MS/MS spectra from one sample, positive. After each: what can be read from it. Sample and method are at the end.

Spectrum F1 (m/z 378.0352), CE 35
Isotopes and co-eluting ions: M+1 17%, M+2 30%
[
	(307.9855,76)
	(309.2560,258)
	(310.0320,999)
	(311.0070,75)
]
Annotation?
Likely inorganic or metal-containing ion. A better scan would help confirm this. Elutes at 10.4 min.

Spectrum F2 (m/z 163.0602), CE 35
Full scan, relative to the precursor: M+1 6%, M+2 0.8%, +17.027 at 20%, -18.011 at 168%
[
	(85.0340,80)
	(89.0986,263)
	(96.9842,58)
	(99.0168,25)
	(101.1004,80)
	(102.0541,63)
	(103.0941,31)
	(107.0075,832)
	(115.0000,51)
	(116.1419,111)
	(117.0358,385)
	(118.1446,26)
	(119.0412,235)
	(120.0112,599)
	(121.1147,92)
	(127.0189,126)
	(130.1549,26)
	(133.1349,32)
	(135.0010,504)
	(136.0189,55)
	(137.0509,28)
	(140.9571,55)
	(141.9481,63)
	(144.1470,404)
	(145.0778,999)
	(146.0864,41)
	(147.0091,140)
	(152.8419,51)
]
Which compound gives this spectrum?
Tentative composition C6H11O5+. This ion alone may not settle the call. Much of the strong signal is not assigned to this ion. Elutes at 10.4 min.

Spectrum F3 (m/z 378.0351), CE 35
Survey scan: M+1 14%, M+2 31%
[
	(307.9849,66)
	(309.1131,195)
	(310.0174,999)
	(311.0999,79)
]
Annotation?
Likely inorganic or metal-containing ion. A better scan would help confirm this. Elutes at 10.4 min.

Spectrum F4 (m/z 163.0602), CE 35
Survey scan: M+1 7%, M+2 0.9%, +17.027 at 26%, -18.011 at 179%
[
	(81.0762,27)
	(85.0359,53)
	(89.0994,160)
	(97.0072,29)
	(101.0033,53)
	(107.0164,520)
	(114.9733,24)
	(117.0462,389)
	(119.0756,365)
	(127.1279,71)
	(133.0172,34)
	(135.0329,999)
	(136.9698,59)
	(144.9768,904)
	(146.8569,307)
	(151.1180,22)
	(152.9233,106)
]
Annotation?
Tentative composition C6H11O5+. This ion alone may not settle the call. Much of the strong signal is not assigned to this ion. Elutes at 10.4 min.

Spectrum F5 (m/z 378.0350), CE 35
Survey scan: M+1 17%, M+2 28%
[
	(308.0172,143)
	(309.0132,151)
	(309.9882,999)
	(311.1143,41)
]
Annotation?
Likely inorganic or metal-containing ion. A better scan would help confirm this. Elutes at 10.6 min.

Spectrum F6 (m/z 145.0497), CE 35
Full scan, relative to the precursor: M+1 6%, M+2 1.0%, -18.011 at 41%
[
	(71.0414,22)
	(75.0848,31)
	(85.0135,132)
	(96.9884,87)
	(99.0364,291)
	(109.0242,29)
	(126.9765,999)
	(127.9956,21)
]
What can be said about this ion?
Tentative composition C6H9O4+. Much of the strong signal is not assigned to this ion. Elutes at 10.6 min.

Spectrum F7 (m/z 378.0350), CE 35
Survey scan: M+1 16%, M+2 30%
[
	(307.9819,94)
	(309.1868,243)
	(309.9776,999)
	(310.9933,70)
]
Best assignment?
Likely inorganic or metal-containing ion. A better scan would help confirm this. Elutes at 10.4 min.

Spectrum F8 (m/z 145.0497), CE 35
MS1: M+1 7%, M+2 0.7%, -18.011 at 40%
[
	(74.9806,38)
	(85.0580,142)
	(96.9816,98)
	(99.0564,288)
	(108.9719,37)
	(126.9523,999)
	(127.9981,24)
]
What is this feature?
Tentative composition C6H9O4+. A better scan would help confirm this. Much of the strong signal is not assigned to this ion. Elutes at 10.5 min.

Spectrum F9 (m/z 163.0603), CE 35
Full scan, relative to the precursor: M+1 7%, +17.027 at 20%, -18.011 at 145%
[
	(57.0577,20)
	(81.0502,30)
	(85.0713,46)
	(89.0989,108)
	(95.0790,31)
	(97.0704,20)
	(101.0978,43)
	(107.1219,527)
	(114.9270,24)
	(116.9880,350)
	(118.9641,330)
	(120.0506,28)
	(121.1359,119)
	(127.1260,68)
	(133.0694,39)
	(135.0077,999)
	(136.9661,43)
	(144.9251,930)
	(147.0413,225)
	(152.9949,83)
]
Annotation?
Ion formula C6H11O5+; adduct and structure open. This ion alone may not settle the call. Much of the strong signal is not assigned to this ion. Elutes at 10.5 min.

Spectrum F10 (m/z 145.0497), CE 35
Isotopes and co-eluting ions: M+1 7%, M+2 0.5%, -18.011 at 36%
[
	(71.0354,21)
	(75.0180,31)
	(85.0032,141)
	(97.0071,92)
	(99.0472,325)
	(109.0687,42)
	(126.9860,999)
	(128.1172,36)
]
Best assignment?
Tentative composition C6H9O4+. A better scan would help confirm this. Much of the strong signal is not assigned to this ion. Elutes at 10.4 min.

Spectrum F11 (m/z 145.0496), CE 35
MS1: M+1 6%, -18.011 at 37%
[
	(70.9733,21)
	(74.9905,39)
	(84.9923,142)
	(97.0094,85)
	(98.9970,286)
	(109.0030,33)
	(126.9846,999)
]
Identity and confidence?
Tentative composition C6H9O4+. A better scan would help confirm this. Much of the strong signal is not assigned to this ion. Elutes at 10.4 min.

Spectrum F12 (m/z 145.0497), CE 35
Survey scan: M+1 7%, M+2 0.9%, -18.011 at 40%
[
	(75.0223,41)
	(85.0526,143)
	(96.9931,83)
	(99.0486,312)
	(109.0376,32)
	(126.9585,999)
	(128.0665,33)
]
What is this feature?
Tentative composition C6H9O4+. A better scan would help confirm this. Much of the strong signal is not assigned to this ion. Elutes at 10.5 min.

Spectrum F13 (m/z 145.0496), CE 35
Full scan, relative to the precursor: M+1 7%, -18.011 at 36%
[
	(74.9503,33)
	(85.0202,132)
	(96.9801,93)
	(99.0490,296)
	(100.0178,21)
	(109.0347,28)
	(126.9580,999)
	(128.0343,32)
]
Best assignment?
Tentative composition C6H9O4+. A better scan would help confirm this. Much of the strong signal is not assigned to this ion. Elutes at 10.4 min.

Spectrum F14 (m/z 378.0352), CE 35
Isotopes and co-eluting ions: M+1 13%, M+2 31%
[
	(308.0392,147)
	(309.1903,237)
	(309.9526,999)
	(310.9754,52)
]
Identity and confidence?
Likely inorganic or metal-containing ion. A better scan would help confirm this. Elutes at 10.5 min.

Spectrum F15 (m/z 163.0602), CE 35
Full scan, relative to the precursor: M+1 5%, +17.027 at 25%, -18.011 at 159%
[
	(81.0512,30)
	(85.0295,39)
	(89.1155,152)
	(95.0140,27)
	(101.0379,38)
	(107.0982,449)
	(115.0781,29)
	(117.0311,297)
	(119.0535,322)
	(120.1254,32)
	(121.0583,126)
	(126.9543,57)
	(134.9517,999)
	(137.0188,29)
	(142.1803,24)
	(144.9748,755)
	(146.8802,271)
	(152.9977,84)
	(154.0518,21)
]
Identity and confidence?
Tentative composition C6H11O5+. This ion alone may not settle the call. Much of the strong signal is not assigned to this ion. Elutes at 10.3 min.

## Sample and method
Listed for the study as a whole: Jatropha curcas, blank sample
Instrument: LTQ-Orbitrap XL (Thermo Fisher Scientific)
Sample metadata: isolate: KDRI2022_SE15_JC0003; tissue: fruit; organism: Jatropha curcas; dev stage: stage 3
Data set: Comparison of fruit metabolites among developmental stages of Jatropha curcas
